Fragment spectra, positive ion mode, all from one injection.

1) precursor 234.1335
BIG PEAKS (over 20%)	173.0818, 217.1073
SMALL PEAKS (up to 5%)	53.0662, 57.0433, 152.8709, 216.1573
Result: Likely Lactone G (AA-DEG), O=C1CCCCC(=O)OCCOCCO1 (C10H16O5, [M+NH4]+). A better scan would help confirm this. RT = 26.0 min.
Peak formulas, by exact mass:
173.0818: C8H13O4+ (C2H7NO lost)
217.1073: C10H17O5+ (NH3 lost)
Structure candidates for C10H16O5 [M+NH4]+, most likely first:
Lactone G (AA-DEG), O=C1CCCCC(=O)OCCOCCO1 (84%)
other (16%)

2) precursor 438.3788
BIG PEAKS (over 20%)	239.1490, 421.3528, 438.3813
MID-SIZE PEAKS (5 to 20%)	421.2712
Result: Ion formula probably C23H52NO6+. A better scan would help confirm this. RT = 26.0 min.
Peak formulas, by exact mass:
239.1490: C10H23O6+
421.3528: C23H49O6+ (NH3 lost)
438.3813: precursor
Structure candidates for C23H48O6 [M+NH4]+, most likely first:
2-[2-[2-[2-(2-tridecoxyethoxy)ethoxy]ethoxy]ethoxy]ethanol, CCCCCCCCCCCCCOCCOCCOCCOCCOCCO (15%)
CCCCCCCCCCCC(C)OCCOCCOCCOCCOCCO (in silico) (8%)
other (77%)

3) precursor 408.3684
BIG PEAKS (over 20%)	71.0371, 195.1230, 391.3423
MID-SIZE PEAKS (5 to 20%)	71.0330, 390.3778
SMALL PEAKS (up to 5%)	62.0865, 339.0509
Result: Ion formula probably C22H50NO5+. RT = 26.1 min.
Peak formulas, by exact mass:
195.1230: C8H19O5+
391.3423: C22H47O5+ (NH3 lost)

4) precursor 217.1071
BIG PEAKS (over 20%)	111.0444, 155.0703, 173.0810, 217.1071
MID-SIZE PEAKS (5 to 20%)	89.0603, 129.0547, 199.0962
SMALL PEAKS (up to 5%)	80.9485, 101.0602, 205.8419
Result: Tentatively Lactone G (AA-DEG), O=C1CCCCC(=O)OCCOCCO1 or a related isomer (C10H16O5, [M+H]+). RT = 26.1 min.
Peak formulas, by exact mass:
89.0603: C4H9O2+
111.0444: C6H7O2+
129.0547: C6H9O3+ (C4H8O2 lost)
155.0703: C8H11O3+ (C2H6O2 lost)
173.0810: C8H13O4+ (C2H4O lost)
199.0962: C10H15O4+ (H2O lost)
217.1071: precursor
Structure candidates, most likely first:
Lactone G (AA-DEG), O=C1CCCCC(=O)OCCOCCO1 as [M+H]+ (32%)
bis(2-hydroxyethyl) hexanedioate, O=C(CCCCC(=O)OCCO)OCCO as [M+H-H2O]+ (7%)
6-[2-(2-hydroxyethoxy)ethoxy]-6-oxohexanoic acid, O=C(O)CCCCC(=O)OCCOCCO as [M+H-H2O]+ (6%)
other (55%)

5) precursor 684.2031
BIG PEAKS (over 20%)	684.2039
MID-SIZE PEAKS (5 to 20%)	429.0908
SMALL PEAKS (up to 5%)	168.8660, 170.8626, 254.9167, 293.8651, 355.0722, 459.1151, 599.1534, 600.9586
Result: Reads as siloxane background ion. A better scan would help confirm this. RT = 26.1 min

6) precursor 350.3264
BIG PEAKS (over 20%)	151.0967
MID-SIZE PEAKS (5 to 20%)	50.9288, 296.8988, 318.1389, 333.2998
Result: [M+NH4]+ of C19H40O4; probably 2-[2-(2-tridecoxyethoxy)ethoxy]ethanol, CCCCCCCCCCCCCOCCOCCOCCO or a near isomer. RT = 26.1 min.
Peak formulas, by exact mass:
151.0967: C6H15O4+
333.2998: C19H41O4+ (NH3 lost)
Structure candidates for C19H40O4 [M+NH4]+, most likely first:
2-[2-(2-tridecoxyethoxy)ethoxy]ethanol, CCCCCCCCCCCCCOCCOCCOCCO (71%)
other (29%)

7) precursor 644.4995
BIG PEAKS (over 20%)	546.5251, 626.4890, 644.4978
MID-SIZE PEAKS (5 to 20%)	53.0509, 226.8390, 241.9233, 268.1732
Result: Probably CerP 36:2;O2, C36H70NO6P, as [M+H]+. A better scan would help confirm this. RT = 26.2 min.
Peak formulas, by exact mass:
546.5251: C36H68NO2+ (H3PO4 lost)
626.4890: C36H69NO5P+ (H2O lost)
644.4978: precursor

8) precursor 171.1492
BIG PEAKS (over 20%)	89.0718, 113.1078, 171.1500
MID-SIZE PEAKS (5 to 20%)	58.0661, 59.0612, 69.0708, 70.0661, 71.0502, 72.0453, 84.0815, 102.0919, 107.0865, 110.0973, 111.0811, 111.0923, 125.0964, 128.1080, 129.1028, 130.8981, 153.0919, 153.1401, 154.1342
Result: C9H19N2O+; most likely C9H18N2O as [M+H]+. No structure assigned. RT = 26.3 min.
Peak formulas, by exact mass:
58.0661: C3H8N+
59.0612: C2H7N2+
69.0708: C5H9+
70.0661: C4H8N+
71.0502: C4H7O+
72.0453: C3H6NO+ (C6H13N lost)
84.0815: C5H10N+ (C4H9NO lost)
89.0718: C3H9N2O+ (C6H10 lost)
102.0919: C5H12NO+ (C4H7N lost)
107.0865: C8H11+ (CH8N2O lost)
110.0973: C7H12N+ (C2H7NO lost)
111.0811: C7H11O+ (C2H8N2 lost)
111.0923: C6H11N2+ (C3H8O lost)
113.1078: C6H13N2+ (C3H6O lost)
125.0964: C8H13O+ (CH6N2 lost)
128.1080: C7H14NO+ (C2H5N lost)
129.1028: C6H13N2O+ (C3H6 lost)
153.1401: C9H17N2+ (H2O lost)
171.1500: precursor

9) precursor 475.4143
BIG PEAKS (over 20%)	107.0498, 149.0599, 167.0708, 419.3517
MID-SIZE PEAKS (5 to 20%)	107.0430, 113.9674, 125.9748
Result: Tentatively octadecyl 3-(3-tert-butyl-4-hydroxyphenyl)propanoate, CCCCCCCCCCCCCCCCCCOC(=O)CCc1ccc(O)c(C(C)(C)C)c1 or a related isomer (C31H54O3, [M+H]+). Likely class: Fatty Acyls. RT = 26.3 min.
Peak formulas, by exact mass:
107.0498: C7H7O+
149.0599: C9H9O2+
167.0708: C9H11O3+
419.3517: C27H47O3+ (C4H8 lost)
Structure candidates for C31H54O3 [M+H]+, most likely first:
octadecyl 3-(3-tert-butyl-4-hydroxyphenyl)propanoate, CCCCCCCCCCCCCCCCCCOC(=O)CCc1ccc(O)c(C(C)(C)C)c1 (35%)
tetradecyl 3-(3,5-ditert-butyl-4-hydroxyphenyl)propanoate, CCCCCCCCCCCCCCOC(=O)CCc1cc(C(C)(C)C)c(O)c(C(C)(C)C)c1 (6%)
octadecan-2-yl 3-(3-tert-butyl-4-hydroxyphenyl)propanoate, CCCCCCCCCCCCCCCCC(C)OC(=O)CCc1ccc(O)c(C(C)(C)C)c1 (4%)
octadecyl 3-(2-tert-butyl-4-hydroxyphenyl)propanoate, CCCCCCCCCCCCCCCCCCOC(=O)CCc1ccc(O)cc1C(C)(C)C (4%)
other (51%)

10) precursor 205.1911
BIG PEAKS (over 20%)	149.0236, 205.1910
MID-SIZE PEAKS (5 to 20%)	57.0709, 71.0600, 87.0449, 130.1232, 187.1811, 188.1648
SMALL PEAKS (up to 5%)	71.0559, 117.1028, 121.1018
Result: Losses from the precursor: NH3 to 188.1648. Fragments with one fitting formula: 57.0709 C4H9+. RT = 26.4 min

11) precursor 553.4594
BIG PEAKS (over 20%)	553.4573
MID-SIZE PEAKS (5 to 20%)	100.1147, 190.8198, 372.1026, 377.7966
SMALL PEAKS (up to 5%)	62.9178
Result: Composition C35H62NaO3+; not identified further. This ion alone may not settle the call. RT = 26.4 min

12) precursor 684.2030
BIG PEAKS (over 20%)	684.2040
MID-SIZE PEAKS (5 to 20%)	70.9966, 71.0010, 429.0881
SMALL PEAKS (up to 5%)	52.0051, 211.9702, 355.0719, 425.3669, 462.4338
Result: Reads as siloxane background ion. RT = 26.4 min

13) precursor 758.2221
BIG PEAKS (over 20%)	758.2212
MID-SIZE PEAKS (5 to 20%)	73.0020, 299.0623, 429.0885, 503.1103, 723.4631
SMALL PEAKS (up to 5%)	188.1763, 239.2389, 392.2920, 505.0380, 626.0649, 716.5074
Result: Reads as siloxane background ion. A better scan would help confirm this. RT = 26.5 min

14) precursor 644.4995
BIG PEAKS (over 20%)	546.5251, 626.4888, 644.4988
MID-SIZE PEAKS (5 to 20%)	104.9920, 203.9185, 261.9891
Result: Probably CerP 36:2;O2, C36H70NO6P, as [M+H]+. A better scan would help confirm this. RT = 26.6 min.
Peak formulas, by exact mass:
546.5251: C36H68NO2+ (H3PO4 lost)
626.4888: C36H69NO5P+ (H2O lost)
644.4988: precursor

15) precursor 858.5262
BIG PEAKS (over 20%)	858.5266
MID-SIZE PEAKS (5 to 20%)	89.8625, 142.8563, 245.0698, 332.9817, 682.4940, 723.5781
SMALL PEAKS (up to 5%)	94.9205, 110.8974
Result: C46H78NNaO10P+; most likely C46H78NO10P as [M+Na]+. No structure assigned. Likely class: Glycerophospholipids. A better scan would help confirm this. RT = 26.8 min.
Peak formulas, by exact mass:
682.4940: C40H70NNaO4P+
858.5266: precursor

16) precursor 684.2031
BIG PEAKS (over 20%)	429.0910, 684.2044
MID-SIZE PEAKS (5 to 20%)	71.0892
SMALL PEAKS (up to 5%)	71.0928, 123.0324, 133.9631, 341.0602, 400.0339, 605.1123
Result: Reads as siloxane background ion. A better scan would help confirm this. RT = 27.0 min

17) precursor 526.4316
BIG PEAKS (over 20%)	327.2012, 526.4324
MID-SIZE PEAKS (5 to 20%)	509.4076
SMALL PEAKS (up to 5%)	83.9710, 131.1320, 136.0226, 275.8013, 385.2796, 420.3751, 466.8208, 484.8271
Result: C27H60NO8+; most likely C27H56O8 as [M+NH4]+. No structure assigned. Likely class: Organooxygen compounds. A better scan would help confirm this. RT = 27.0 min.
Peak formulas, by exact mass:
327.2012: C14H31O8+
509.4076: C27H57O8+ (NH3 lost)
526.4324: precursor

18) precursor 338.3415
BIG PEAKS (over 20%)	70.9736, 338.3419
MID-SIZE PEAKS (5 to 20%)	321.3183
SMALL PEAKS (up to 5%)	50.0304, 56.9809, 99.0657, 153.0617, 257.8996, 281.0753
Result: Composition C22H44NO+; not identified further. A better scan would help confirm this. RT = 27.0 min

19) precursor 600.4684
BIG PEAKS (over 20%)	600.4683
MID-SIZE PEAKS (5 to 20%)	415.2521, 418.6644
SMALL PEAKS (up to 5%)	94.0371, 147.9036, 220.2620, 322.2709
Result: Composition C30H66NO10+; not identified further. A better scan would help confirm this. RT = 27.2 min

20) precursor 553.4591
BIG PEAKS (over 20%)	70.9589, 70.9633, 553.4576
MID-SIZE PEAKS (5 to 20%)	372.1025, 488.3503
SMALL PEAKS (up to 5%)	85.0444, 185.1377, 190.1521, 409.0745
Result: Composition C35H62NaO3+; not identified further. This ion alone may not settle the call. RT = 27.2 min

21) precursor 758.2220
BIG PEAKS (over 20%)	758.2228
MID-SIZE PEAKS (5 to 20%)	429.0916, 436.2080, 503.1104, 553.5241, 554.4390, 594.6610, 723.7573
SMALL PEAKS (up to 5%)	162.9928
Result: Reads as siloxane background ion. A better scan would help confirm this. RT = 27.3 min

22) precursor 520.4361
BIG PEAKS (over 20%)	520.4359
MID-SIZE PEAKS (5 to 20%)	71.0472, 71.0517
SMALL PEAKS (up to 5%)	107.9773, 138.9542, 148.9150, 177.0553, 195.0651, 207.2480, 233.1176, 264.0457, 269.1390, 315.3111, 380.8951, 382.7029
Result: Composition C32H58NO4+; not identified further. A better scan would help confirm this. RT = 27.3 min

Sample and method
Source: Mus musculus
Mass spectrometer: Q Exactive
Extract: chloroform lipid extract, 3x diluted
Material: whole brain
Genotype: wild type
Project: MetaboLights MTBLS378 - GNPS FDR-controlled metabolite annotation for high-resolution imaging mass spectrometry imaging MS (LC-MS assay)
Tags: GNPS Metabolomics MetaboLights
Accession: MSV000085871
